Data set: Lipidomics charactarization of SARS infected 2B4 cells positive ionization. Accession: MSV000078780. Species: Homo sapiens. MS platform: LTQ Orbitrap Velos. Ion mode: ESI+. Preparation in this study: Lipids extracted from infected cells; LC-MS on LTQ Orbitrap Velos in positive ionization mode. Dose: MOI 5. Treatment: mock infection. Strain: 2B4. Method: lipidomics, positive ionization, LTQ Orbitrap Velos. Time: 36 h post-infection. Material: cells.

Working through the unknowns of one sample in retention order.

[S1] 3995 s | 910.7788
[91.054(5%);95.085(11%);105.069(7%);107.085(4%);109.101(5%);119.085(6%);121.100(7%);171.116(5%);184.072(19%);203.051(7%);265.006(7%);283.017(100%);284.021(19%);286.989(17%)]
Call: Ion formula probably C58H104NO6+. This scan alone may not settle the call. Much of the strong signal is not assigned to this ion.

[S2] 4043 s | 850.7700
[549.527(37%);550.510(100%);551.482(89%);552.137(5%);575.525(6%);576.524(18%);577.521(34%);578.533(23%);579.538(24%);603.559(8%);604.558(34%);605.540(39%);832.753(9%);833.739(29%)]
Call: Ion formula probably C53H102NO6+. What was isolated is the M+2 isotope of that ion.

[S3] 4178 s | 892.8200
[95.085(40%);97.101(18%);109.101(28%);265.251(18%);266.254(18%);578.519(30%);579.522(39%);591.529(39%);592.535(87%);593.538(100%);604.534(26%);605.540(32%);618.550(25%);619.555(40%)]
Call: Ion formula probably C56H108NO6+. What was isolated is the M+2 isotope of that ion.

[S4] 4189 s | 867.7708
[95.085(12%) C7H11+;109.101(7%) C8H13+;131.085(6%) C10H11+;145.101(7%) C11H13+;159.116(7%) C12H15+;173.131(8%) C13H17+;187.147(7%) C14H19+;201.163(22%) C15H21+;215.178(19%) C16H23+;295.240(22%) C22H31+;313.250(100%) C22H33O+;369.276(8%) C25H37O2+;537.522(15%) C35H69O3+;867.769(15%) C57H103O5+ precursor]
Call: Ion formula probably C57H103O5+. This scan alone may not settle the call.

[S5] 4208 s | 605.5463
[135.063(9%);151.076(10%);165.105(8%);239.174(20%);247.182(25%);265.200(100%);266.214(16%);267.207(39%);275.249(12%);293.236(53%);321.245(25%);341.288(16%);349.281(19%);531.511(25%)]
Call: Ion formula probably C39H73O4+. This scan alone may not settle the call.

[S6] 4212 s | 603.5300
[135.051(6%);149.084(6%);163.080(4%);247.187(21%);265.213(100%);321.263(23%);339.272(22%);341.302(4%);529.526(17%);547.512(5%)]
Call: Ion formula probably C39H71O4+. This scan alone may not settle the call. Much of the strong signal is not assigned to this ion.

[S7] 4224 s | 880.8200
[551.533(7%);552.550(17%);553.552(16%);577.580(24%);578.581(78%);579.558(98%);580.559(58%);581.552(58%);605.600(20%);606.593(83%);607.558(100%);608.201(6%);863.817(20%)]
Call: Ion formula probably C55H108NO6+. What was isolated is the M+2 isotope of that ion.

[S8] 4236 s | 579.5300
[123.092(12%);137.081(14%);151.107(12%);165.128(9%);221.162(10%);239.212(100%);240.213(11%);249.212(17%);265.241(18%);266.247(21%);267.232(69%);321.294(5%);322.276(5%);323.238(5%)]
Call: Ion formula C37H71O4+; adduct and structure open. This scan alone may not settle the call.

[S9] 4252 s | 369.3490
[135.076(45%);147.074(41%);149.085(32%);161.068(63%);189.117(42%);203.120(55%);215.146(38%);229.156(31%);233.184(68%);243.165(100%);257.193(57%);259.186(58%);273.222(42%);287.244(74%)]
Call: Ion formula C27H45+; adduct and structure open. This scan alone may not settle the call. Much of the strong signal is not assigned to this ion.

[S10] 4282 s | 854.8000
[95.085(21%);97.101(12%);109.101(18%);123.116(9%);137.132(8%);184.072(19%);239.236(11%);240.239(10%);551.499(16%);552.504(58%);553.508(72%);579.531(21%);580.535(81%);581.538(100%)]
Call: Small ions: 137.132 C10H17+, 123.116 C9H15+, 109.101 C8H13+, 97.101 C7H13+, 95.085 C7H11+.

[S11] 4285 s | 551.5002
[95.085(100%) C7H11+;97.101(33%) C7H13+;109.101(71%) C8H13+;111.116(11%) C8H15+;123.116(39%) C9H15+;125.132(5%) C9H17+;137.132(19%) C10H17+;151.147(8%) C11H19+;165.163(4%) C12H21+;221.225(6%) C16H29+;239.236(30%) C16H31O+;439.201(8%);495.263(9%);551.500(98%) C35H67O4+ precursor]
Call: Ion formula C35H67O4+; adduct and structure open. Likely class: Glycerolipids.

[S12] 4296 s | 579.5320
[95.085(59%) C7H11+;97.101(26%) C7H13+;109.101(40%) C8H13+;111.116(12%) C8H15+;123.116(25%) C9H15+;125.132(4%) C9H17+;137.132(12%) C10H17+;151.147(5%) C11H19+;165.163(3%) C12H21+;221.225(3%) C16H29+;239.236(14%) C16H31O+;249.257(3%) C18H33+;267.267(6%) C18H35O+;579.531(100%) C37H71O4+ precursor]
Call: Ion formula probably C37H71O4+.

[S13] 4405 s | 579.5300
[95.085(96%) C7H11+;97.101(40%) C7H13+;109.101(68%) C8H13+;111.116(21%) C8H15+;121.101(5%) C9H13+;123.116(39%) C9H15+;125.132(5%) C9H17+;137.132(19%) C10H17+;151.147(8%) C11H19+;165.163(5%) C12H21+;239.236(14%) C16H31O+;267.267(8%) C18H35O+;579.531(100%) C37H71O4+ precursor]
Call: Ion formula probably C37H71O4+.

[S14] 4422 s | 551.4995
[95.085(62%) C7H11+;97.101(22%) C7H13+;109.101(40%) C8H13+;111.116(7%) C8H15+;123.116(27%) C9H15+;125.132(5%) C9H17+;137.131(12%) C10H17+;151.147(5%) C11H19+;221.226(5%) C16H29+;239.236(25%) C16H31O+;383.138(12%);439.201(35%);495.263(51%);551.500(100%) C35H67O4+ precursor]
Call: Ion formula probably C35H67O4+. Likely class: Glycerolipids. This scan alone may not settle the call.

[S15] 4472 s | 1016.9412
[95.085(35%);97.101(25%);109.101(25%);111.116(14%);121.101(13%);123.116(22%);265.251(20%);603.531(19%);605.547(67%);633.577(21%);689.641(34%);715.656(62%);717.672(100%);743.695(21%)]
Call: Ion formula probably C65H124NO6+. What was isolated is the M+2 isotope of that ion.

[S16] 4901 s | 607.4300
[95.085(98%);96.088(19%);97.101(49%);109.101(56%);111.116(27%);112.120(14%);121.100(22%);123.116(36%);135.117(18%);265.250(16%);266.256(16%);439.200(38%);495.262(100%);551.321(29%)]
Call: Small ions: 135.117 C10H15+, 123.116 C9H15+, 121.100 C9H13+, 111.116 C8H15+, 109.101 C8H13+, 97.101 C7H13+, 95.085 C7H11+.

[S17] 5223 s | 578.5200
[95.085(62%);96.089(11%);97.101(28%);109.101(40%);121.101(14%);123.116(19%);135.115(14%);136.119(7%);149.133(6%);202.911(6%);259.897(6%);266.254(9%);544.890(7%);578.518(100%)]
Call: Small ions: 123.116 C9H15+, 121.101 C9H13+, 109.101 C8H13+, 97.101 C7H13+, 95.085 C7H11+.
